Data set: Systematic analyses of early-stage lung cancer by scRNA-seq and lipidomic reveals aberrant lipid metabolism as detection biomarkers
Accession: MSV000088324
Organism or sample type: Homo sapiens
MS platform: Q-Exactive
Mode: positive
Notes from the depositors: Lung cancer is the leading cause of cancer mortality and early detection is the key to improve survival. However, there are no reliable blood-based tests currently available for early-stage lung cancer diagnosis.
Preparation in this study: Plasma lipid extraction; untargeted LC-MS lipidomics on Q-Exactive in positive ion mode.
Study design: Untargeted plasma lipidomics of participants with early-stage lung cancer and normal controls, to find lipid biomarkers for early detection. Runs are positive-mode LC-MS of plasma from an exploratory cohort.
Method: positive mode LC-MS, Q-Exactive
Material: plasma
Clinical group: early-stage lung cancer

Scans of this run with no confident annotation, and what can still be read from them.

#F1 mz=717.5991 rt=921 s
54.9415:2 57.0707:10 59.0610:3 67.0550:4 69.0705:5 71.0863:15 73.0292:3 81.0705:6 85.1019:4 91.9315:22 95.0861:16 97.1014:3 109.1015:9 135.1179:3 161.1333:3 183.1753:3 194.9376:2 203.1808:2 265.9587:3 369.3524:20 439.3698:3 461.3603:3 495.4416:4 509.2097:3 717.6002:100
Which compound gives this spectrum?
Ion formula C43H82NaO6+; adduct and structure open. Likely class: Glycerolipids. Another ion of the same compound would help confirm this. (p = 0.97).
Fragment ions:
- 57.0707 C4H9+
- 67.0550 C5H7+
- 69.0705 C5H9+
- 71.0863 C5H11+
- 73.0292 C3H5O2+
- 81.0705 C6H9+
- 85.1019 C6H13+
- 95.0861 C7H11+
- 97.1014 C7H13+
- 109.1015 C8H13+
- 135.1179 C10H15+
- 161.1333 C12H17+
- 183.1753 C12H23O+
- 203.1808 C15H23+
- 461.3603 C27H50NaO4+
- 717.6002 precursor

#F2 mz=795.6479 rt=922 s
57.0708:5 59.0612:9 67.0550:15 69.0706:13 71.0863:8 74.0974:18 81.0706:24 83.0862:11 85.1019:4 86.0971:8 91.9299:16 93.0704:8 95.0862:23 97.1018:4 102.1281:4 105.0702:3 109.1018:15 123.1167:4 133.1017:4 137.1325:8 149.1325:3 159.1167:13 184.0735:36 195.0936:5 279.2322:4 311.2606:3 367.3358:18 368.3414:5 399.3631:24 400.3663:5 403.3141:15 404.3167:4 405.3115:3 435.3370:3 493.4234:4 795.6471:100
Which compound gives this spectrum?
Fragments with one fitting formula: 133.1017 C10H13+, 109.1018 C8H13+, 102.1281 C6H16N+, 97.1018 C7H13+, 95.0862 C7H11+, 93.0704 C7H9+, 86.0971 C5H12N+, 85.1019 C6H13+, 83.0862 C6H11+, 81.0706 C6H9+, 74.0974 C4H12N+, 71.0863 C5H11+, 69.0706 C5H9+, 67.0550 C5H7+, 59.0612 C2H7N2+, 57.0708 C4H9+. Formula: undetermined. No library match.

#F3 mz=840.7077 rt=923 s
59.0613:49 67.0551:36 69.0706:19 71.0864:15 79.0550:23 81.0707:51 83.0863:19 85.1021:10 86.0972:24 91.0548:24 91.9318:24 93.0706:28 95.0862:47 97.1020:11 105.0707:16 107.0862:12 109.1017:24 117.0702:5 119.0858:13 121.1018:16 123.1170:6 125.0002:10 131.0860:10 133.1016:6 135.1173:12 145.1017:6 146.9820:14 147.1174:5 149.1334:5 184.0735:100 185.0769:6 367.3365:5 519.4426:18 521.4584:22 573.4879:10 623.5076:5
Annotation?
Fragments with one fitting formula: 149.1334 C11H17+, 135.1173 C10H15+, 131.0860 C10H11+, 121.1018 C9H13+, 109.1017 C8H13+, 107.0862 C8H11+, 105.0707 C8H9+, 97.1020 C7H13+, 95.0862 C7H11+, 93.0706 C7H9+, 91.0548 C7H7+, 86.0972 C5H12N+, 85.1021 C6H13+, 83.0863 C6H11+, 81.0707 C6H9+, 79.0550 C6H7+, 71.0864 C5H11+, 69.0706 C5H9+, 67.0551 C5H7+, 59.0613 C2H7N2+. Possible markers: 91.0548 (benzyl or tropylium). Formula: undetermined. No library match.

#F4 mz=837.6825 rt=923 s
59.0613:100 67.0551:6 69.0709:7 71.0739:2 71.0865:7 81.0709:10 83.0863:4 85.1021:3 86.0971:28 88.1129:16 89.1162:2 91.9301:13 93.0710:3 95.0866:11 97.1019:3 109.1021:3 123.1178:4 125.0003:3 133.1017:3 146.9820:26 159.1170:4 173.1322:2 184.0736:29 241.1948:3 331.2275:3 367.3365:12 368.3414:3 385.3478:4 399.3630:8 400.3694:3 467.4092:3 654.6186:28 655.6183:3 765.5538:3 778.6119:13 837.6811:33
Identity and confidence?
C47H95N2NaO6P+; most likely C47H95N2O6P as [M+Na]+. No structure assigned. A better scan would help confirm this. (p = 0.81).
Fragment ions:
- 59.0613 C2H7N2+
- 67.0551 C5H7+
- 69.0709 C5H9+
- 71.0865 C5H11+
- 81.0709 C6H9+
- 86.0971 C5H12N+
- 88.1129 C5H14N+
- 95.0866 C7H11+
- 778.6119 C44H86NNaO6P+ (loss of C3H9N)
- 837.6811 precursor

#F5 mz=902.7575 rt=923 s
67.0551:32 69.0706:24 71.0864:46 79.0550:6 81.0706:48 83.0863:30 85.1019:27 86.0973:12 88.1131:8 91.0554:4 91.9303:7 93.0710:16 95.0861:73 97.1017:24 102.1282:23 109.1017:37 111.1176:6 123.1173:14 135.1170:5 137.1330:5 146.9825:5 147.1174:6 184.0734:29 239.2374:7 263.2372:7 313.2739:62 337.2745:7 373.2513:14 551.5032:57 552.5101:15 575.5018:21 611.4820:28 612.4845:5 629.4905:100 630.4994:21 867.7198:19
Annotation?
Ion formula probably C59H100NO5+. Another ion of the same compound would help confirm this. (p = 0.54).
Fragment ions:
- 67.0551 C5H7+
- 69.0706 C5H9+
- 71.0864 C5H11+
- 79.0550 C6H7+
- 81.0706 C6H9+
- 83.0863 C6H11+
- 85.1019 C6H13+
- 86.0973 C5H12N+
- 88.1131 C5H14N+
- 91.0554 C7H7+
- 93.0710 C7H9+
- 95.0861 C7H11+
- 97.1017 C7H13+
- 102.1282 C6H16N+
- 109.1017 C8H13+
- 111.1176 C8H15+
- 123.1173 C9H15+
- 135.1170 C10H15+
- 137.1330 C10H17+
- 147.1174 C11H15+
- 239.2374 C16H31O+
- 263.2372 C18H31O+
- 313.2739 C19H37O3+
- 337.2745 C21H37O3+
- 373.2513 C27H33O+
- 551.5032 C35H67O4+
- 575.5018 C37H67O4+
- 629.4905 C43H65O3+
- 867.7198 C59H95O4+ (loss of H2O + NH3)

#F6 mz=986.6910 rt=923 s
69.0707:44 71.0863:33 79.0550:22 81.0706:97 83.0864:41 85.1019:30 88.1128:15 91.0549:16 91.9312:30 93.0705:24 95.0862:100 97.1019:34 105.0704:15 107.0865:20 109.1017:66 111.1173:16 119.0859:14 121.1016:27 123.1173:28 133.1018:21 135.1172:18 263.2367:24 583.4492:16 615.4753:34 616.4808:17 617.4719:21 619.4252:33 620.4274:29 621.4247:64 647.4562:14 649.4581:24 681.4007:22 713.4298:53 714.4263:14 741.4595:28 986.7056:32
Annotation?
Fragments with one fitting formula: 133.1018 C10H13+, 123.1173 C9H15+, 121.1016 C9H13+, 111.1173 C8H15+, 109.1017 C8H13+, 107.0865 C8H11+, 105.0704 C8H9+, 97.1019 C7H13+, 95.0862 C7H11+, 93.0705 C7H9+, 91.0549 C7H7+, 88.1128 C5H14N+, 85.1019 C6H13+, 83.0864 C6H11+, 81.0706 C6H9+, 79.0550 C6H7+, 71.0863 C5H11+, 69.0707 C5H9+. Possible markers: 91.0549 (benzyl or tropylium). Formula: undetermined. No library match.

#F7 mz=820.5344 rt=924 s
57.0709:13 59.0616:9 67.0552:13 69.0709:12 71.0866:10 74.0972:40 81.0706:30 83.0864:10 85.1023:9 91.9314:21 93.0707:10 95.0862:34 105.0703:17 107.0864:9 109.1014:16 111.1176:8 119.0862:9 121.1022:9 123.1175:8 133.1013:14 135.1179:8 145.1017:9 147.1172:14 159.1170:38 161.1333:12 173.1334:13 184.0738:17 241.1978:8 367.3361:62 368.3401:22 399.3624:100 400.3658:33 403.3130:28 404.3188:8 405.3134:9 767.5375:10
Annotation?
Fragments with one fitting formula: 173.1334 C13H17+, 161.1333 C12H17+, 145.1017 C11H13+, 135.1179 C10H15+, 123.1175 C9H15+, 121.1022 C9H13+, 119.0862 C9H11+, 111.1176 C8H15+, 107.0864 C8H11+, 105.0703 C8H9+, 95.0862 C7H11+, 93.0707 C7H9+, 85.1023 C6H13+, 83.0864 C6H11+, 81.0706 C6H9+, 74.0972 C4H12N+, 71.0866 C5H11+, 69.0709 C5H9+, 67.0552 C5H7+, 59.0616 C2H7N2+, 57.0709 C4H9+. Formula: undetermined. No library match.

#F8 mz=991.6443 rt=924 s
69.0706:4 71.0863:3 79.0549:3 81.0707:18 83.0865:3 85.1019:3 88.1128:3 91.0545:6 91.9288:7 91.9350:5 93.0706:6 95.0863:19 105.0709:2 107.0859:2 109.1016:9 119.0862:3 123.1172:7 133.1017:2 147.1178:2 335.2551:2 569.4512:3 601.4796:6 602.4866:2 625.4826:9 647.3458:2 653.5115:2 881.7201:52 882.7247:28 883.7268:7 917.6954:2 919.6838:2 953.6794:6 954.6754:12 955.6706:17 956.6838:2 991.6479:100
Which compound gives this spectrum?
Mass differences fit HCl to 955.6706. Fragments with one fitting formula: 119.0862 C9H11+, 109.1016 C8H13+, 95.0863 C7H11+, 93.0706 C7H9+, 91.0545 C7H7+, 88.1128 C5H14N+, 83.0865 C6H11+, 81.0707 C6H9+, 71.0863 C5H11+, 69.0706 C5H9+. Formula: undetermined. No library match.

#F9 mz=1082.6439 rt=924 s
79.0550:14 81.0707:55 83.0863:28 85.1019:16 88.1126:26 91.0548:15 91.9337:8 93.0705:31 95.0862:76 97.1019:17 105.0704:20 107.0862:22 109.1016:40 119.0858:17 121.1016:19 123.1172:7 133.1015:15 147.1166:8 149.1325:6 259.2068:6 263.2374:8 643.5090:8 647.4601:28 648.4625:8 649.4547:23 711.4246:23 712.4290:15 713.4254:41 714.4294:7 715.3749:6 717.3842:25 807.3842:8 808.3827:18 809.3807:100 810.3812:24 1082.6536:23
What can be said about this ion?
Fragments with one fitting formula: 121.1016 C9H13+, 109.1016 C8H13+, 107.0862 C8H11+, 105.0704 C8H9+, 97.1019 C7H13+, 95.0862 C7H11+, 93.0705 C7H9+, 91.0548 C7H7+, 88.1126 C5H14N+, 85.1019 C6H13+, 83.0863 C6H11+, 81.0707 C6H9+, 79.0550 C6H7+. Formula: undetermined. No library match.

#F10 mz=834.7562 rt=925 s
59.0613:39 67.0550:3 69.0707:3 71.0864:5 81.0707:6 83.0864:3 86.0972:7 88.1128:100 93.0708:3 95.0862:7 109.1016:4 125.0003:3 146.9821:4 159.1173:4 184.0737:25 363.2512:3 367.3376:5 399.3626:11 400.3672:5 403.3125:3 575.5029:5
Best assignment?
Ion formula probably C52H100NO6+. (p = 0.86).
Fragment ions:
- 71.0864 C5H11+
- 81.0707 C6H9+
- 95.0862 C7H11+
- 367.3376 C27H43+
- 399.3626 C28H47O+
- 575.5029 C37H67O4+

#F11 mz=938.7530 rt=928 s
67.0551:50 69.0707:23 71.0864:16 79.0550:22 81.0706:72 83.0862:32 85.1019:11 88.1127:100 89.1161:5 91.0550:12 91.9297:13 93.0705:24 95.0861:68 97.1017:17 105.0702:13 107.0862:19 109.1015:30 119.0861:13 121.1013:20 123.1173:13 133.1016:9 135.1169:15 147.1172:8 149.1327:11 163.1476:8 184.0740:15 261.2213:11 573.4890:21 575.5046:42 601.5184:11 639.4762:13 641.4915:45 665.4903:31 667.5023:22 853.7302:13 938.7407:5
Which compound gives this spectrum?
Fragments with one fitting formula: 123.1173 C9H15+, 119.0861 C9H11+, 109.1015 C8H13+, 107.0862 C8H11+, 105.0702 C8H9+, 97.1017 C7H13+, 95.0861 C7H11+, 93.0705 C7H9+, 91.0550 C7H7+, 88.1127 C5H14N+, 85.1019 C6H13+, 83.0862 C6H11+, 81.0706 C6H9+, 79.0550 C6H7+, 71.0864 C5H11+, 69.0707 C5H9+, 67.0551 C5H7+. Formula: undetermined. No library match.

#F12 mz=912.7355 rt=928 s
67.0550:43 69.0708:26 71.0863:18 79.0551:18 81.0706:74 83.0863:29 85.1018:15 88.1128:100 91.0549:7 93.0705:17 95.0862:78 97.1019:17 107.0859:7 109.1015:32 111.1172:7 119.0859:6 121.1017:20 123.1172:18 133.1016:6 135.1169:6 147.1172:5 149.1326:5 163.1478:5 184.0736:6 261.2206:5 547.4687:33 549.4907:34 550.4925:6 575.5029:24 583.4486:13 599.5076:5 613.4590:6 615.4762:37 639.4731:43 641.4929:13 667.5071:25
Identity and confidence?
Ion formula probably C55H103KNO6+. Another ion of the same compound would help confirm this. (p = 0.59).
Fragment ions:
- 67.0550 C5H7+
- 69.0708 C5H9+
- 71.0863 C5H11+
- 79.0551 C6H7+
- 81.0706 C6H9+
- 83.0863 C6H11+
- 85.1018 C6H13+
- 88.1128 C5H14N+
- 91.0549 C7H7+
- 93.0705 C7H9+
- 95.0862 C7H11+
- 97.1019 C7H13+
- 107.0859 C8H11+
- 109.1015 C8H13+
- 111.1172 C8H15+
- 119.0859 C9H11+
- 121.1017 C9H13+
- 123.1172 C9H15+
- 133.1016 C10H13+
- 135.1169 C10H15+
- 147.1172 C11H15+
- 149.1326 C11H17+
- 163.1478 C12H19+
- 184.0736 C7H15KNO2+
- 261.2206 C18H29O+
- 547.4687 C37H64K+
- 549.4907 C35H65O4+
- 583.4486 C36H64KO3+
- 599.5076 C39H67O4+
- 613.4590 C37H66KO4+
- 615.4762 C37H68KO4+
- 639.4731 C39H68KO4+
- 641.4929 C39H70KO4+
- 667.5071 C41H72KO4+

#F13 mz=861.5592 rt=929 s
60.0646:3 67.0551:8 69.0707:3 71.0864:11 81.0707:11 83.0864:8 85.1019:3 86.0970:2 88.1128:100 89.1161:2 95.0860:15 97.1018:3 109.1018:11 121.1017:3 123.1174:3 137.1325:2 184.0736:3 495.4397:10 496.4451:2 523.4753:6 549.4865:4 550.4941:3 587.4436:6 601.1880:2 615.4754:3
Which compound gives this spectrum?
Fragments with one fitting formula: 109.1018 C8H13+, 95.0860 C7H11+, 88.1128 C5H14N+, 83.0864 C6H11+, 81.0707 C6H9+, 71.0864 C5H11+, 67.0551 C5H7+. Formula: undetermined. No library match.

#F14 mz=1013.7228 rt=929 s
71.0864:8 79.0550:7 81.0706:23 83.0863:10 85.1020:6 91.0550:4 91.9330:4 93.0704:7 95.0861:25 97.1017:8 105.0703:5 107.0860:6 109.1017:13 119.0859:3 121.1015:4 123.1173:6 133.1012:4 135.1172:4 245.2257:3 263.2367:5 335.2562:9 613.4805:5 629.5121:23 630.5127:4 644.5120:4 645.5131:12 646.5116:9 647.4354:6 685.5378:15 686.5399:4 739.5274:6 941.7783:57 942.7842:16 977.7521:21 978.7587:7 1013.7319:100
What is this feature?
Mass differences fit HCl to 977.7521. Fragments with one fitting formula: 123.1173 C9H15+, 109.1017 C8H13+, 107.0860 C8H11+, 105.0703 C8H9+, 97.1017 C7H13+, 95.0861 C7H11+, 93.0704 C7H9+, 91.0550 C7H7+, 85.1020 C6H13+, 83.0863 C6H11+, 81.0706 C6H9+, 79.0550 C6H7+, 71.0864 C5H11+. Formula: undetermined. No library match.

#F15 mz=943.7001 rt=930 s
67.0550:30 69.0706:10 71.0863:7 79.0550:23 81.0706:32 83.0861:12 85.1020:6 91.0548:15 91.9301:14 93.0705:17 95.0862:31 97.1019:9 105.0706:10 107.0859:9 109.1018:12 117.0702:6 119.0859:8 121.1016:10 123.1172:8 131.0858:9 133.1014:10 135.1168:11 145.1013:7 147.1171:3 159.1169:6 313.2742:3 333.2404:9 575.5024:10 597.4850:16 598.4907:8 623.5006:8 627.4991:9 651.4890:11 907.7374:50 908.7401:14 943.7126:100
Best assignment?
C58H96NaO8+; most likely C29H48O4 as [2M+Na]+. No structure assigned. Another ion of the same compound would help confirm this. (p = 0.70).
Fragment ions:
- 67.0550 C5H7+
- 69.0706 C5H9+
- 71.0863 C5H11+
- 79.0550 C6H7+
- 81.0706 C6H9+
- 83.0861 C6H11+
- 85.1020 C6H13+
- 91.0548 C7H7+
- 93.0705 C7H9+
- 95.0862 C7H11+
- 97.1019 C7H13+
- 105.0706 C8H9+
- 107.0859 C8H11+
- 109.1018 C8H13+
- 117.0702 C9H9+
- 119.0859 C9H11+
- 121.1016 C9H13+
- 123.1172 C9H15+
- 131.0858 C10H11+
- 133.1014 C10H13+
- 135.1168 C10H15+
- 145.1013 C11H13+
- 147.1171 C11H15+
- 159.1169 C12H15+
- 313.2742 C19H37O3+
- 333.2404 C19H34NaO3+
- 597.4850 C37H66NaO4+
- 623.5006 C39H68NaO4+
- 943.7126 precursor
